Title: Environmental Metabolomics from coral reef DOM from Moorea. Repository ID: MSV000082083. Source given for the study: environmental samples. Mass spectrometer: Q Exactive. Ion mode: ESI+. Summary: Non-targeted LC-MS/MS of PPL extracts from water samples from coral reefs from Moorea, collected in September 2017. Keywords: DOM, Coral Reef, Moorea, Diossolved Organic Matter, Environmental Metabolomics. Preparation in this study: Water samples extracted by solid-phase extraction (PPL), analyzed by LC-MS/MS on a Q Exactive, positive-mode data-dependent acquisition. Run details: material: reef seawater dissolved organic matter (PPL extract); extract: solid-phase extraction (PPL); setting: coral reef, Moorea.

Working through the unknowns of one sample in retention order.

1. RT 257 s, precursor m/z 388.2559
87.0443	999	C4H7O2+
89.0600	74	C4H9O2+
95.0493	25
113.0600	71	C6H9O2+
117.0910	42	C6H13O2+
130.0865	25
131.0705	256	C6H11O3+
133.0860	33
172.1090	26
175.0970	54	C8H15O4+
219.1229	125
289.1089	22
307.1193	45
307.1772	56	C14H27O7+ loss of C2H11NO2
335.1124	25
335.1490	30
353.1236	57
353.1613	21
371.1346	27
Interpretation: Tentatively Octaethylene glycol, OCCOCCOCCOCCOCCOCCOCCOCCO (C16H34O9, [M+NH4]+). (p = 0.55).
Possible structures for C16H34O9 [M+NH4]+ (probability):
Octaethylene glycol, OCCOCCOCCOCCOCCOCCOCCOCCO (0.55)
something else (0.45)

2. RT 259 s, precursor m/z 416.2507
87.0443	24
89.0599	332	C4H9O2+
117.0548	999	C5H9O3+
133.0861	236	C6H13O3+
161.0813	102	C7H13O4+
177.1124	55	C8H17O4+
399.2234	72	C17H35O10+ loss of NH3
Interpretation: Tentatively COC(=O)COCCOCCOCCOCCOCCOCCOCCO or a related isomer (C17H34O10, [M+NH4]+). (p = 0.52).
Possible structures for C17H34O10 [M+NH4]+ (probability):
COC(=O)COCCOCCOCCOCCOCCOCCOCCO (0.38)
something else (0.62)

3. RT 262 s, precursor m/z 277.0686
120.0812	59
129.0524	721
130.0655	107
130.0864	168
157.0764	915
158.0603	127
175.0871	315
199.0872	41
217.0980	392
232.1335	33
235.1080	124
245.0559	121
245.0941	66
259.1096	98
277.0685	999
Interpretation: Probably not a sample metabolite as such: calcium adduct ion, CaC12H17N2OS+. (p = 0.50)
